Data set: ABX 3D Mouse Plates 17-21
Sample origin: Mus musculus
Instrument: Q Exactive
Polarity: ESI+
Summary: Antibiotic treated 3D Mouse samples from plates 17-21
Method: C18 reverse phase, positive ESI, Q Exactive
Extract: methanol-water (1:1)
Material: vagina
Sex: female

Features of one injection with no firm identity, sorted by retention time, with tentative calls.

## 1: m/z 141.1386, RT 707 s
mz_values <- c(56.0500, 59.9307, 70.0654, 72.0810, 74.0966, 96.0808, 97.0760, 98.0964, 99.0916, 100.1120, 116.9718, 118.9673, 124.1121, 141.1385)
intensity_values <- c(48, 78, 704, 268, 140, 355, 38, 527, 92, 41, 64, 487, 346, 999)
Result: Likely formula C8H16N2 ([M+H]+, ion C8H17N2+).
Assigned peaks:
  56.0500 C3H6N+ loss of C5H11N
  70.0654 C4H8N+ loss of C4H9N
  72.0810 C4H10N+ loss of C4H7N
  74.0966 C4H12N+ loss of C4H5N
  96.0808 C6H10N+ loss of C2H7N
  97.0760 C5H9N2+ loss of C3H8
  98.0964 C6H12N+ loss of C2H5N
  99.0916 C5H11N2+ loss of C3H6
  100.1120 C6H14N+ loss of C2H3N
  124.1121 C8H14N+ loss of NH3
  141.1385 precursor

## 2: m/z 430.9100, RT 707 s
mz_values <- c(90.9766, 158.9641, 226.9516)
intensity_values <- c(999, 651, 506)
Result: Reads as inorganic or metal-containing ion.

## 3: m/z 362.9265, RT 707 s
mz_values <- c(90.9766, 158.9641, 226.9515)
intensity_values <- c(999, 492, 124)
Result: Likely salt cluster ion: C5H5O10Na6+.

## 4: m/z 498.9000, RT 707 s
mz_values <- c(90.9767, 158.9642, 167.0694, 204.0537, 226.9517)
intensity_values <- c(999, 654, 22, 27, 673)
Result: Likely salt cluster ion: C7H3O10F6Na6+.

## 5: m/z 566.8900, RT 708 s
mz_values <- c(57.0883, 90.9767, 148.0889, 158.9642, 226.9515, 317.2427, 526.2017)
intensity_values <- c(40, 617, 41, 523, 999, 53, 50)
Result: Reads as inorganic or metal-containing ion.

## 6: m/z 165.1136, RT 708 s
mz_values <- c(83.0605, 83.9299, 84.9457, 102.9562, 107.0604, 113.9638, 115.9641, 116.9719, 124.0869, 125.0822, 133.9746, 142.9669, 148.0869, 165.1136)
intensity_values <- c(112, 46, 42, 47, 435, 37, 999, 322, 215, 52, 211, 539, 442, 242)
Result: Tentative composition C8H13N4+. Much of the strong signal is not assigned to this ion.

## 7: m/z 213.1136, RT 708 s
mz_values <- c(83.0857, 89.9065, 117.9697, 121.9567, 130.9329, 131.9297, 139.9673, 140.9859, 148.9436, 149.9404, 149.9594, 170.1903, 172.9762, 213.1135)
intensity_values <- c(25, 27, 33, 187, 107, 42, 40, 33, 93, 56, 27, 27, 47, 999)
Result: The ion is C12H13N4+. This ion alone may not settle the call.

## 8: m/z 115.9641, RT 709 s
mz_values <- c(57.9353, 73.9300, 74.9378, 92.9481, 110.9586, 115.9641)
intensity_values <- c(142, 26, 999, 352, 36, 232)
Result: Reads as inorganic or metal-containing ion.
